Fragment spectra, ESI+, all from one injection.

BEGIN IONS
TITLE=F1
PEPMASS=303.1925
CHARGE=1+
88.0757 5
128.1266 4
145.1010 4 C11H13+
231.9277 5
285.1819 41 C17H26NaO2+ (H2O lost)
303.1935 100 C17H28NaO3+ precursor
END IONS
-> Ion formula probably C17H28NaO3+. Observed at 5.8 min.

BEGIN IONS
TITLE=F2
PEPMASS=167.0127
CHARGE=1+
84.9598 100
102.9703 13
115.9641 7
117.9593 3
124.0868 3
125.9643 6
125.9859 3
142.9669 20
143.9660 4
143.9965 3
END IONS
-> Likely inorganic or metal-containing ion. Observed at 5.8 min.

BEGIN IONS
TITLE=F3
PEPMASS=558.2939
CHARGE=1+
86.0966 19 C5H12N+
104.1070 100 C5H14NO+
105.1103 3
499.2214 10 C23H41KO7P+ (C3H9N lost)
500.2268 1
558.2983 3 C26H50KNO7P+ precursor
END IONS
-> A weak lead: LPC 18:2, C26H50NO7P, [M+K]+. Observed at 6.0 min.

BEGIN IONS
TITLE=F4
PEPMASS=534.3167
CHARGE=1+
96.9925 6 C4HO3+
176.9922 14 C3H7NaO5P+
195.0027 100 C3H9NaO6P+
238.0455 12 C5H14NNaO6P+
459.2456 8
474.0529 8
491.2742 9 C22H45NaO8P+ (C2H5N lost)
491.3618 6
534.3134 8 C24H50NNaO8P+ precursor
END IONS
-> A weak lead: LPC 16:0;O, C24H50NO8P, [M+Na]+. A better scan would help confirm this. Observed at 5.9 min.

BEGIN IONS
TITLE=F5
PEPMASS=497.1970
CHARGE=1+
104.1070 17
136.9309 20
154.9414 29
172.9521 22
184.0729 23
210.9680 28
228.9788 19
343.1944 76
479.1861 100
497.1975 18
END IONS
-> Losses from the precursor: H2O to 479.1861. Fragments with one fitting formula: 104.1070 C5H14NO+. Tentative formulas, best first: C25H35Cl2N2O4+ (score 0.09, explains 79%). Observed at 6.0 min.

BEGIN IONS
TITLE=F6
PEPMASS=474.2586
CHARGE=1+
67.0547 6 C5H7+
104.1071 9 C5H14NO+
120.9660 22
195.0029 13 C3H9NaO6P+
206.9294 7
311.2576 42 C19H35O3+
351.4335 6
413.2035 21
431.2169 100 C19H37NaO7P+ (C2H5N lost)
432.2235 8
END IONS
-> A weak lead: LPE 16:1, C21H42NO7P, [M+Na]+. Observed at 5.8 min.

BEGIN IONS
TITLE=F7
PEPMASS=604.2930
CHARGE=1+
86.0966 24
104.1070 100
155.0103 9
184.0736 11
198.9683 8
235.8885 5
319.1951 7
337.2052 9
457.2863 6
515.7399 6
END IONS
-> Fragments with one fitting formula: 104.1070 C5H14NO+, 86.0966 C5H12N+. Observed at 5.9 min.

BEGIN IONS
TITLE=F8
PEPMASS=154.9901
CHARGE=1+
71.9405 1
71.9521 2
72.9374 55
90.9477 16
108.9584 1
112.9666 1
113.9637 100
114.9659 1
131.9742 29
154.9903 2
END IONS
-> Likely inorganic or metal-containing ion. Observed at 5.8 min.

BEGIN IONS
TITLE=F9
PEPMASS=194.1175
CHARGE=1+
58.0656 18 C3H8N+
71.9522 8
107.0490 4 C7H7O+ (C4H9NO lost)
111.9684 6
112.9665 2
112.9782 3
135.0441 61 C8H7O2+ (C3H9N lost)
136.0471 3
148.9768 3
194.1175 100 C11H16NO2+ precursor
END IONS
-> C11H16NO2+; most likely C11H16NO2 as [M]+. No structure assigned. Observed at 5.9 min.
Structure candidates for C11H16NO2 [M]+, most likely first: (4-carboxyphenyl)methyl-trimethylazanium, C[N+](C)(C)Cc1ccc(C(=O)O)cc1, p=0.48; (3-carboxyphenyl)methyl-trimethylazanium, C[N+](C)(C)Cc1cccc(C(=O)O)c1, p=0.03; none of these, p=0.49

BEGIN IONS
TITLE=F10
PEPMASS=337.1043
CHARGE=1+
55.0545 7 C4H7+
67.0545 11 C5H7+
69.0704 14 C5H9+
79.0543 7 C6H7+
81.0700 8 C6H9+
95.0856 8 C7H11+
104.1071 13
128.9454 7
218.8676 10
337.1039 100 C18H18NaO5+ precursor
END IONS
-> Ion formula probably C18H18NaO5+. Observed at 5.8 min.

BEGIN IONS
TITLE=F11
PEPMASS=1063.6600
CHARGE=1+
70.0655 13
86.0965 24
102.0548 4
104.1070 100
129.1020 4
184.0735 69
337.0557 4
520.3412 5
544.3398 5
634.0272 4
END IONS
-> Ion formula probably C52H100N2NaO14P2+. The selected precursor is its M+2 isotope peak. Observed at 6.0 min.

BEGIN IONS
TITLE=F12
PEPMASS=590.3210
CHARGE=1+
67.0545 9 C5H7+
79.0544 11 C6H7+
86.0965 45 C5H12N+
91.0543 8 C7H7+
93.0701 9 C7H9+
104.1070 7 C5H14NO+
146.9818 100 C2H5NaO4P+
385.2722 11
407.2564 20
531.2470 24 C27H41NaO7P+ (C3H9N lost)
END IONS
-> A weak lead: LPC 22:6, C30H50NO7P, [M+Na]+. Observed at 6.0 min.

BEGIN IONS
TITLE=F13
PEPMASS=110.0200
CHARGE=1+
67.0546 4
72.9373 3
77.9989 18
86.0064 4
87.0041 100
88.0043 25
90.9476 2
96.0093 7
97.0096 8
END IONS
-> Reads as magnesium adduct ion (MgC2H4N3O+). A better scan would help confirm this. Observed at 5.9 min.

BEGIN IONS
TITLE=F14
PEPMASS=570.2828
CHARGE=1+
67.0546 40 C5H7+
79.0544 40 C6H7+
81.0700 27 C6H9+
88.0394 43 C3H6NO2+
91.0543 39 C7H7+
93.0700 35 C7H9+
105.0700 25 C8H9+
106.0500 24 C3H8NO3+
184.0737 37 C5H15NO4P+
385.2740 100 C25H37O3+
END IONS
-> Probably LPS 22:6, C28H44NO9P, as [M+H]+. Observed at 5.9 min.

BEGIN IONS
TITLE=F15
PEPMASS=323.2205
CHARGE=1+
71.0858 18 C5H11+
99.0805 18 C6H11O+
109.1011 14 C8H13+
111.0440 16 C6H7O2+
111.0803 17 C7H11O+
179.1067 17 C11H15O2+
263.2001 15 C17H27O2+ (C2H4O2 lost)
273.1838 20
291.1952 100 C18H27O3+ (CH4O lost)
323.2218 33 C19H31O4+ precursor
END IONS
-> C19H31O4+; most likely C19H30O4 as [M+H]+. No structure assigned. Observed at 6.0 min.

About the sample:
Species: Mus musculus
MS platform: Q Exactive
Preparation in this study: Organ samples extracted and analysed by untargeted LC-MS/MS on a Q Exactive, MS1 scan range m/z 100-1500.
Sex: female
Material: lung
Study: ABX 3D Mouse Plates 22-28
